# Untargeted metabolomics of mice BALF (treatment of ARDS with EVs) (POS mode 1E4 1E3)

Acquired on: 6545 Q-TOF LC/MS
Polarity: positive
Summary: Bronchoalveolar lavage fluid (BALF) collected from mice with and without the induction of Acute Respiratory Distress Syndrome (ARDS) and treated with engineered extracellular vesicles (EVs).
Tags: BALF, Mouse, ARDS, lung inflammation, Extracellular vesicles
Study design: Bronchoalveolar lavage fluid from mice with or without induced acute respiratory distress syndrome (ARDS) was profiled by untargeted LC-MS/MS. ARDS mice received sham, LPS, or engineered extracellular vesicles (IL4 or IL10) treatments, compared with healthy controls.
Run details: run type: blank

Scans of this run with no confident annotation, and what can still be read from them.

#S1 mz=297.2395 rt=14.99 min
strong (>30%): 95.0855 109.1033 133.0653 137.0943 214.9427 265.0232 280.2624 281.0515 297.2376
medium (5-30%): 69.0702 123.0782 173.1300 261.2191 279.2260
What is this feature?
Losses from the precursor: 2 H2O to 261.2191. No formula scored well. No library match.

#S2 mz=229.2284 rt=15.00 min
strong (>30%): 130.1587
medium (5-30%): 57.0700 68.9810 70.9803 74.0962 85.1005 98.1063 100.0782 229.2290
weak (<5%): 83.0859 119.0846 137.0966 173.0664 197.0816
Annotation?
Candidate ion formulas, none certain: C13H29N2O+ (score 0.20, explains 46%). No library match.

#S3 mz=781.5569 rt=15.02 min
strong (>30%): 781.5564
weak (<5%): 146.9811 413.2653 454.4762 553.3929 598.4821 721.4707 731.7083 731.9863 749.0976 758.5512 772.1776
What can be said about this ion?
A weak lead: PC 34:2, C42H80NO8P, [M+Na]+. The selected precursor is its M+1 isotope peak.

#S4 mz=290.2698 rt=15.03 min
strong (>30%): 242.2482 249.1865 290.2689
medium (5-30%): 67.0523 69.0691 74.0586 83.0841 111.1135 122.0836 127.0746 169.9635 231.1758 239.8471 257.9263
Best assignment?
Tentative composition C16H36NO3+. This scan alone may not settle the call.

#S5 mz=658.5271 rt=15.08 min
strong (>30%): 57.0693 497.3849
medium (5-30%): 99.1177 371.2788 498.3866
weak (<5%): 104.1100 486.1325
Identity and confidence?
Main product ions: 497.3849 C29H53O6+, 99.1177 C7H15+, 57.0693 C4H9+. Tentatively CCCCC(CC)C(=O)OCC(COC(=O)C(CC)CCCC)(COC(=O)C(CC)CCCC)COC(=O)C(CC)CCCC or a related isomer (C37H68O8, [M+NH4]+). Likely class: Carboxylic acids and derivatives.
Chance of each structure for C37H68O8 [M+NH4]+: CCCCC(CC)C(=O)OCC(COC(=O)C(CC)CCCC)(COC(=O)C(CC)CCCC)COC(=O)C(CC)CCCC 0.25 | CCCC(CCC)C(=O)OCC(COC(=O)C(CCC)CCC)(COC(=O)C(CCC)CCC)COC(=O)C(CCC)CCC 0.13 | CC(C)C(C(=O)OCC(COC(=O)C(C(C)C)C(C)C)(COC(=O)C(C(C)C)C(C)C)COC(=O)C(C(C)C)C(C)C)C(C)C 0.05 | [3-octanoyloxy-2,2-bis(octanoyloxymethyl)propyl] octanoate, CCCCCCCC(=O)OCC(COC(=O)CCCCCCC)(COC(=O)CCCCCCC)COC(=O)CCCCCCC 0.04 | something else 0.53

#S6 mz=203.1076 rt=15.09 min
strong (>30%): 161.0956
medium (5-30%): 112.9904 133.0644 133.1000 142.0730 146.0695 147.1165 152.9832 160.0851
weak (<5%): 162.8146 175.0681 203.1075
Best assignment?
Losses from the precursor: C2H2O to 161.0956. C13H15O2+; most likely C13H14O2 as [M+H]+. No structure assigned. This scan alone may not settle the call.
Chance of each structure for C13H14O2 [M+H]+: octadecanoyl-[ACP], C=C(C)C1Cc2cc(C(C)=O)ccc2O1 0.18 | CC1=CC2CC3C=CC(=O)C3(C)C2C1=O 0.04 | something else 0.78

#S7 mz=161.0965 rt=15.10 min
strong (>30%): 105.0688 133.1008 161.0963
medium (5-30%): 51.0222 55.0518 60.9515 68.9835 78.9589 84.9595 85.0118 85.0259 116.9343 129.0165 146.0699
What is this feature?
Losses from the precursor: CO to 133.1008. Assigned ions: 133.1008 C10H13+, 105.0688 C8H9+. Tentative composition C11H13O+.

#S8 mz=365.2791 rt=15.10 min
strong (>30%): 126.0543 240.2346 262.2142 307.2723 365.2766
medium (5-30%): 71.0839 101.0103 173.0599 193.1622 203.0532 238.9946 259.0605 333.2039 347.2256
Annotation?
Fragment formulas: 240.2346 C15H30NO+, 126.0543 C6H8NO2+, 71.0839 C5H11+. [M+Na]+ of C19H38N2O3; probably Lauramidopropyl betaine, CCCCCCCCCCCC(=O)NCCC[N+](C)(C)CC(=O)[O-] or a near isomer. Likely class: Carboxylic acids and derivatives.
Chance of each structure for C19H38N2O3 [M+Na]+: Lauramidopropyl betaine, CCCCCCCCCCCC(=O)NCCC[N+](C)(C)CC(=O)[O-] 0.90 | something else 0.10

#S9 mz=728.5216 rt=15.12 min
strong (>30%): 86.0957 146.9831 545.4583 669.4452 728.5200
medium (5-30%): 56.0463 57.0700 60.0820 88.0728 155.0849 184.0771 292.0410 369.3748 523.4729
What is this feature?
Losses from the precursor: C3H9N to 669.4452. Peaks explained: 669.4452 C35H67NaO8P+, 184.0771 C12H10NO+, 155.0849 C12H11+, 86.0957 C5H12N+, 60.0820 C3H10N+, 57.0700 C4H9+. Tentative composition C38H76NNaO8P+. Likely class: Glycerophospholipids.

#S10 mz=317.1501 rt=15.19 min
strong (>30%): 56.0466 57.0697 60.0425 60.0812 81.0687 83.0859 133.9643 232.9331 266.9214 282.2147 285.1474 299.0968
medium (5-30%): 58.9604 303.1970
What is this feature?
No formula scored well. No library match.

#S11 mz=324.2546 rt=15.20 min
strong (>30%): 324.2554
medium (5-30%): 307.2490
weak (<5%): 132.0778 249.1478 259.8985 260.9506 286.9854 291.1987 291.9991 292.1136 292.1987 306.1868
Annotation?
Candidate ion formulas, none certain: C19H34NO3+ (score 0.08, explains 27%). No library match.

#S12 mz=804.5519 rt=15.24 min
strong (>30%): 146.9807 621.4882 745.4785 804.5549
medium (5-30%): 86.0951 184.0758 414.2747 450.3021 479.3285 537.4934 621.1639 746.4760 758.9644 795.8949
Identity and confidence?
Losses from the precursor: C3H9N to 745.4785. Fragments: 745.4785 C41H71NaO8P+, 146.9807 C2H5NaO4P+, 86.0951 C5H12N+. A weak lead: PC 36:4, C44H80NO8P, [M+Na]+.

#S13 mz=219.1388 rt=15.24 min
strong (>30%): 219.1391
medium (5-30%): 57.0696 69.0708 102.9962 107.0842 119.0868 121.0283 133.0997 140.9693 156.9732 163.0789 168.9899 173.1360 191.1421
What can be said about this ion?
Losses from the precursor: CO to 191.1421. Assigned ions: 191.1421 C13H19O+, 133.0997 C10H13+, 119.0868 C9H11+, 57.0696 C4H9+. Tentative composition C14H19O2+.

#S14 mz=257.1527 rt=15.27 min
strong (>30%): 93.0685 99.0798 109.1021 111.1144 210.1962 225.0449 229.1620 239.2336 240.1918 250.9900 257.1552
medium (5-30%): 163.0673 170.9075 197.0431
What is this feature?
Ion formula C15H22NaO2+; adduct and structure open. Another ion of the same compound would help confirm this. Much of the strong signal is not assigned to this ion.

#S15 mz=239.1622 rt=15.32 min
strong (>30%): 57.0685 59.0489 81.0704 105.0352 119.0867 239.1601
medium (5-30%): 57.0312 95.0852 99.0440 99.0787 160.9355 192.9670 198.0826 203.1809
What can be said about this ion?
No formula scored well. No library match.

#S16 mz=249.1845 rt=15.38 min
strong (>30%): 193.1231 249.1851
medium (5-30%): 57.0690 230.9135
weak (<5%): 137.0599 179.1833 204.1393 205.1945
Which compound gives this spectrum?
Peaks explained: 205.1945 C15H25+, 193.1231 C12H17O2+, 137.0599 C8H9O2+, 57.0690 C4H9+. [M+H]+ of C16H24O2, probably 3',5'-Bis(tert-butyl)-4'-hydroxyacetophenone, CC(=O)c1cc(C(C)(C)C)c(O)c(C(C)(C)C)c1.
Chance of each structure for C16H24O2 [M+H]+: 3',5'-Bis(tert-butyl)-4'-hydroxyacetophenone, CC(=O)c1cc(C(C)(C)C)c(O)c(C(C)(C)C)c1 0.75 | 1-(3,5-ditert-butyl-2-hydroxyphenyl)ethanone, CC(=O)c1cc(C(C)(C)C)cc(C(C)(C)C)c1O 0.03 | 7-tert-butyl-2,2,8-trimethyl-3,4-dihydrochromen-6-ol, Cc1c2c(cc(O)c1C(C)(C)C)CCC(C)(C)O2 0.03 | something else 0.19

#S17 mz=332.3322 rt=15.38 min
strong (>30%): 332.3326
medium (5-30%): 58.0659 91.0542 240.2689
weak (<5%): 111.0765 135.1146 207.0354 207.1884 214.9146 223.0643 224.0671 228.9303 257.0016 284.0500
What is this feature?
Tentatively Benzyl-dimethyl-tetradecylammonium, CCCCCCCCCCCCCC[N+](C)(C)Cc1ccccc1 or a related isomer (C23H42N, [M]+). This scan alone may not settle the call.
Chance of each structure: Benzyl-dimethyl-tetradecylammonium, CCCCCCCCCCCCCC[N+](C)(C)Cc1ccccc1 as [M]+ 0.54 | Piptamine(antibiotic), CCCCCCCCCCCCCCCN(C)Cc1ccccc1 as [M+H]+ 0.04 | something else 0.42

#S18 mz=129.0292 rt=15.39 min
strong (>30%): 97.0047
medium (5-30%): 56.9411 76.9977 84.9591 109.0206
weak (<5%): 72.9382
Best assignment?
Likely inorganic or metal-containing ion. This scan alone may not settle the call.

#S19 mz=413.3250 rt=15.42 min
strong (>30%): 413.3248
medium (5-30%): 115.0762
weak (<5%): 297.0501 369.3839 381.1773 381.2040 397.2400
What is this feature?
Tentatively 2-[2-[2-(2-tetradecoxyethoxy)ethoxy]ethoxy]ethanol, CCCCCCCCCCCCCCOCCOCCOCCOCCO or a related isomer (C22H46O5, [M+Na]+). Another ion of the same compound would help confirm this.

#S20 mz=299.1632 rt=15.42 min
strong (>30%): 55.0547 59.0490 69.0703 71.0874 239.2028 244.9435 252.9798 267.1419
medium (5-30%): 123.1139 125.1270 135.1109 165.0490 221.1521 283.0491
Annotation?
No formula scored well. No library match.

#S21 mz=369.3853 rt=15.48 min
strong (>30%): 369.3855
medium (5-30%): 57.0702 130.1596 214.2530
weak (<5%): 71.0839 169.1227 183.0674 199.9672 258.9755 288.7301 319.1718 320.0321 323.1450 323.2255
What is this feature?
Fragments: 214.2530 C14H32N+, 130.1596 C8H20N+, 57.0702 C4H9+. Tentatively 1-octyl-3-tetradecylurea, CCCCCCCCCCCCCCNC(=O)NCCCCCCCC or a related isomer (C23H48N2O, [M+H]+). Likely class: Organic carbonic acids and derivatives.
Chance of each structure for C23H48N2O [M+H]+: 1-octyl-3-tetradecylurea, CCCCCCCCCCCCCCNC(=O)NCCCCCCCC 0.45 | something else 0.55

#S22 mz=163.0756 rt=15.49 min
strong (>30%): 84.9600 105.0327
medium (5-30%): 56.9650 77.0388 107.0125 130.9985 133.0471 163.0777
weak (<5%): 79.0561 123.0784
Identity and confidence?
Losses from the precursor: C4H8 to 107.0125. Peaks explained: 105.0327 C7H5O+, 77.0388 C6H5+. Ion formula C10H11O2+; adduct and structure open.

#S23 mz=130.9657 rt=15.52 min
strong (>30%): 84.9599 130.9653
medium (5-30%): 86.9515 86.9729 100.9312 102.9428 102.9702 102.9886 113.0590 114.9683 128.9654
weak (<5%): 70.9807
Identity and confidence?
Likely inorganic or metal-containing ion. This scan alone may not settle the call.

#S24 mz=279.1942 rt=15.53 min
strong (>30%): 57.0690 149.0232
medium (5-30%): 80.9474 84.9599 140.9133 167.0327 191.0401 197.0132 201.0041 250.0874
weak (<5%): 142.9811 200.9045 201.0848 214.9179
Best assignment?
Tentative composition C15H28NaO3+. Another ion of the same compound would help confirm this.

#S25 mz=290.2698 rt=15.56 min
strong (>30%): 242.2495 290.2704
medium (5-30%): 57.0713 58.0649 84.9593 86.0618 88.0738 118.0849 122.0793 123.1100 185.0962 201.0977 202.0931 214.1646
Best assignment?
Main product ions: 242.2495 C15H32NO+, 118.0849 C5H12NO2+, 58.0649 C3H8N+, 57.0713 C4H9+. Tentative composition C16H36NO3+.

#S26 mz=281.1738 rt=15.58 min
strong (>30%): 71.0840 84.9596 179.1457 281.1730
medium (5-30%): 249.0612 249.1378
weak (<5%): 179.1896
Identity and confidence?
Tentative composition C14H26NaO4+. This scan alone may not settle the call.

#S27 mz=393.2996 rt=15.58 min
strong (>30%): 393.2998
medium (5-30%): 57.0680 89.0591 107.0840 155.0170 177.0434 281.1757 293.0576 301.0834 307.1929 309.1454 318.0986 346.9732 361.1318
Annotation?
Tentative composition C22H42NaO4+. Another ion of the same compound would help confirm this.

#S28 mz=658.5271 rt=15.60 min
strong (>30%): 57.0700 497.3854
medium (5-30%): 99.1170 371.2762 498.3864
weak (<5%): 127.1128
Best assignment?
Assigned ions: 497.3854 C29H53O6+, 57.0700 C4H9+. Tentatively CCCCC(CC)C(=O)OCC(COC(=O)C(CC)CCCC)(COC(=O)C(CC)CCCC)COC(=O)C(CC)CCCC or a related isomer (C37H68O8, [M+NH4]+). Likely class: Carboxylic acids and derivatives.
Chance of each structure for C37H68O8 [M+NH4]+: CCCCC(CC)C(=O)OCC(COC(=O)C(CC)CCCC)(COC(=O)C(CC)CCCC)COC(=O)C(CC)CCCC 0.25 | CCCC(CCC)C(=O)OCC(COC(=O)C(CCC)CCC)(COC(=O)C(CCC)CCC)COC(=O)C(CCC)CCC 0.13 | CC(C)C(C(=O)OCC(COC(=O)C(C(C)C)C(C)C)(COC(=O)C(C(C)C)C(C)C)COC(=O)C(C(C)C)C(C)C)C(C)C 0.05 | [3-octanoyloxy-2,2-bis(octanoyloxymethyl)propyl] octanoate, CCCCCCCC(=O)OCC(COC(=O)CCCCCCC)(COC(=O)CCCCCCC)COC(=O)CCCCCCC 0.04 | something else 0.53

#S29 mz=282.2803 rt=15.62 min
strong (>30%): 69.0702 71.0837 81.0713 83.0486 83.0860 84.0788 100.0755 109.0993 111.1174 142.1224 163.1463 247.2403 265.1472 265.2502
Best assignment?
Fragments: 265.2502 C18H33O+, 247.2403 C18H31+, 111.1174 C8H15+, 83.0860 C6H11+. C18H36NO+; most likely C18H35NO as [M+H]+. No structure assigned.
